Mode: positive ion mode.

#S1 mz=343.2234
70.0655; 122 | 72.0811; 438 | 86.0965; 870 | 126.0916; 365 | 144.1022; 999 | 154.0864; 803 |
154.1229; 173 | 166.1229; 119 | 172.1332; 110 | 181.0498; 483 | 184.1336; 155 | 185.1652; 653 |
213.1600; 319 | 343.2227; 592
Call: Ion C17H31N2O5+, likely [M+H]+ of C17H30N2O5; structure open. Estimated probability 0.82. Retention time: 162 s.
Annotated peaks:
  70.0655: C4H8N+
  72.0811: C4H10N+
  86.0965: C5H12N+
  126.0916: C7H12NO+
  144.1022: C7H14NO2+
  154.0864: C8H12NO2+
  154.1229: C9H16NO+
  166.1229: C10H16NO+
  172.1332: C9H18NO2+
  181.0498: C9H9O4+
  184.1336: C10H18NO2+
  185.1652: C10H21N2O+
  213.1600: C11H21N2O2+
  343.2227: C17H31N2O5+ precursor

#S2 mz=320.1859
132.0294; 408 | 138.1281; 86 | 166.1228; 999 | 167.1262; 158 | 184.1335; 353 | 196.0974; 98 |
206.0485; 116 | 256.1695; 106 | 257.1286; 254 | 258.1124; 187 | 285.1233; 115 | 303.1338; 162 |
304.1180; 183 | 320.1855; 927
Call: Ion C18H26NO4+, likely [M+H]+ of C18H25NO4; structure open. Estimated probability 0.77. Retention time: 182 s.
Annotated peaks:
  132.0294: C4H6NO4+
  138.1281: C9H16N+
  166.1228: C10H16NO+
  184.1335: C10H18NO2+
  196.0974: C10H14NO3+
  256.1695: C17H22NO+
  258.1124: C15H16NO3+
  320.1855: C18H26NO4+ precursor

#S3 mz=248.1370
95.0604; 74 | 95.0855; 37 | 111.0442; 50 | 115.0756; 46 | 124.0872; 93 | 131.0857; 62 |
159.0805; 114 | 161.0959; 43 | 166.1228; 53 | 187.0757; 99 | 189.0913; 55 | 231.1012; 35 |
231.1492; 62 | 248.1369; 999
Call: Low-mass fragments fit 166.1228 C10H16NO+, 124.0872 C6H10N3+, 115.0756 C6H11O2+, 111.0442 C6H7O2+, 95.0855 C7H11+, 95.0604 C5H7N2+. No confident formula. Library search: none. Retention time: 169 s.

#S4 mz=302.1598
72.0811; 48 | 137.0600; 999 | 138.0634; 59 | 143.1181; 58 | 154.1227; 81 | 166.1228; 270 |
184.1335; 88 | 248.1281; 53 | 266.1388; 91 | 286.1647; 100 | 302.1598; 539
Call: Formula candidates: C14H24NO6+, score 0.72. If C14H24NO6+: main product ions: 266.1388 C14H20NO4+, 248.1281 C14H18NO3+, 184.1335 C10H18NO2+, 166.1228 C10H16NO+, 154.1227 C9H16NO+, 137.0600 C8H9O2+. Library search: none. Retention time: 124 s.

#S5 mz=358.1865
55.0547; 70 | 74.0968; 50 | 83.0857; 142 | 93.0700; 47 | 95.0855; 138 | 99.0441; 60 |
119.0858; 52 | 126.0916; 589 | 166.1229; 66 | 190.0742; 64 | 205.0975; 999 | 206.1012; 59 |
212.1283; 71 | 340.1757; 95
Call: Low-mass fragments fit 166.1229 C10H16NO+, 126.0916 C7H12NO+, 119.0858 C9H11+, 99.0441 C5H7O2+, 95.0855 C7H11+, 83.0857 C6H11+, 74.0968 C4H12N+, 55.0547 C4H7+. No confident formula. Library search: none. Retention time: 183 s.

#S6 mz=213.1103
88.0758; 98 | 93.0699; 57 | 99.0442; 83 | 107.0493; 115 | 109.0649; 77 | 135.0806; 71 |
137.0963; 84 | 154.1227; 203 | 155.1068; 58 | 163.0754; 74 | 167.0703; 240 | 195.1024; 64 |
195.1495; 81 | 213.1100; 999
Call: Low-mass fragments fit 155.1068 C9H15O2+, 107.0493 C7H7O+, 93.0699 C7H9+, 88.0758 C4H10NO+. No confident formula. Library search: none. Retention time: 132 s.

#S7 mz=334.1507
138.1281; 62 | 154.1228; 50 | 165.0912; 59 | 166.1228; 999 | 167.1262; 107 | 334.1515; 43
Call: Low-mass fragments fit 166.1228 C10H16NO+, 154.1228 C9H16NO+, 138.1281 C9H16N+. Formula candidates: C14H24NO8+, score 0.23; C15H28NO3S2+, score 0.17. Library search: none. Retention time: 186 s.

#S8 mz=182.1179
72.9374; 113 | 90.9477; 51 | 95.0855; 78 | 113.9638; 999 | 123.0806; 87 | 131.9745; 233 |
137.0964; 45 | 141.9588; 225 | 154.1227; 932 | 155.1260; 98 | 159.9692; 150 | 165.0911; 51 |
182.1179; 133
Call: Ion formula probably C10H16NO2+. This ion alone may not settle the call. Some main peaks are unassigned, so the spectrum may be mixed. Retention time: 170 s.

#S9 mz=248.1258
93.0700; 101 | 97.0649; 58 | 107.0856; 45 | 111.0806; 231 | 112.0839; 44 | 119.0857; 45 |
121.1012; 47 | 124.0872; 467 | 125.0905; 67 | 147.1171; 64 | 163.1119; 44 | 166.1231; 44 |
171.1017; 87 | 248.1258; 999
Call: The ion is C12H19NNaO3+. This ion alone may not settle the call. Estimated probability 0.95. Retention time: 186 s.
Annotated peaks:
  93.0700: C7H9+
  97.0649: C6H9O+
  107.0856: C8H11+
  111.0806: C7H11O+
  119.0857: C9H11+
  121.1012: C9H13+
  147.1171: C11H15+
  163.1119: C11H15O+
  166.1231: C10H16NO+
  171.1017: C9H15O3+
  248.1258: C12H19NNaO3+ precursor

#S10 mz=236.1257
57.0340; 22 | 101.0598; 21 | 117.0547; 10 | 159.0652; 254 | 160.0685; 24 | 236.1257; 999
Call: Ion formula probably C11H19NNaO3+. Estimated probability 0.68. Retention time: 176 s.
Annotated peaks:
  57.0340: C3H5O+
  101.0598: C5H9O2+
  117.0547: C5H9O3+
  236.1257: C11H19NNaO3+ precursor

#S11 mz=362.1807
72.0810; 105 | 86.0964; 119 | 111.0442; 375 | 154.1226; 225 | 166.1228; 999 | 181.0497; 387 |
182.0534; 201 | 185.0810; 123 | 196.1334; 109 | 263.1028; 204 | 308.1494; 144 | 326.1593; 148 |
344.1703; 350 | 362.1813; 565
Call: Ion C16H28NO8+, likely [M+H]+ of C16H27NO8; structure open. Estimated probability 0.71. Retention time: 128 s.
Annotated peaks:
  72.0810: C4H10N+
  86.0964: C5H12N+
  111.0442: C6H7O2+
  154.1226: C9H16NO+
  166.1228: C10H16NO+
  181.0497: C9H9O4+
  185.0810: C9H13O4+
  196.1334: C11H18NO2+
  308.1494: C16H22NO5+
  326.1593: C16H24NO6+
  344.1703: C16H26NO7+
  362.1813: C16H28NO8+ precursor

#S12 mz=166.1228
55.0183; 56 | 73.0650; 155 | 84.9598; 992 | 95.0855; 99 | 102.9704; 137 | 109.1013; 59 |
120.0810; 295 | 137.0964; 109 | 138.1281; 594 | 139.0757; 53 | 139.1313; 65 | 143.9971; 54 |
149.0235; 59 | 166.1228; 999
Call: Ion formula probably C10H16NO+. Estimated probability 0.81. Retention time: 114 s.
Candidates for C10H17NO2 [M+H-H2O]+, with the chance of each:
  2-azaspiro[4.5]decane-4-carboxylic acid, O=C(O)C1CNCC12CCCCC2 0.08
  2-azaspiro[4.5]decane-3-carboxylic acid, O=C(O)C1CC2(CCCCC2)CN1 0.04
  none of these 0.88
Annotated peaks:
  55.0183: C3H3O+
  73.0650: C4H9O+
  95.0855: C7H11+
  109.1013: C8H13+
  120.0810: C8H10N+
  137.0964: C9H13O+
  138.1281: C9H16N+
  166.1228: C10H16NO+ precursor

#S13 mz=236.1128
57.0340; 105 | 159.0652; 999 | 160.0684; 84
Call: [M+NH4]+ of C9H14O6, probably triacetin, CC(=O)OCC(COC(C)=O)OC(C)=O. Estimated probability 0.80. Retention time: 175 s.
Candidates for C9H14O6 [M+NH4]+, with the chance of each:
  triacetin, CC(=O)OCC(COC(C)=O)OC(C)=O 0.80
  none of these 0.20
Annotated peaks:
  57.0340: C3H5O+
  159.0652: C7H11O4+

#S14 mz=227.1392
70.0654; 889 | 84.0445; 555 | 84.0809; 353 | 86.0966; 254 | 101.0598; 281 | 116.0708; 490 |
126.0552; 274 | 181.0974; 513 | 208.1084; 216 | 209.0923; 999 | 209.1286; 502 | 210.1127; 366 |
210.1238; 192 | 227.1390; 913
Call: Ion formula probably C11H19N2O3+. Estimated probability 0.87. Retention time: 34 s.
Annotated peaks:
  70.0654: C4H8N+
  84.0445: C4H6NO+
  84.0809: C5H10N+
  86.0966: C5H12N+
  101.0598: C5H9O2+
  116.0708: C5H10NO2+
  126.0552: C6H8NO2+
  181.0974: C9H13N2O2+
  209.1286: C11H17N2O2+
  210.1127: C11H16NO3+
  227.1390: C11H19N2O3+ precursor

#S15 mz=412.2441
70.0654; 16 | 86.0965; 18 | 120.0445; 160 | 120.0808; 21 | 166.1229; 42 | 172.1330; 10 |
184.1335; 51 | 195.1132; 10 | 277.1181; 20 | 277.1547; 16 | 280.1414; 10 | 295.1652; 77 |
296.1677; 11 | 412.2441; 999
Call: Low-mass fragments fit 166.1229 C10H16NO+, 120.0808 C8H10N+, 86.0965 C5H12N+, 70.0654 C4H8N+. No confident formula. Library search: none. Retention time: 170 s.

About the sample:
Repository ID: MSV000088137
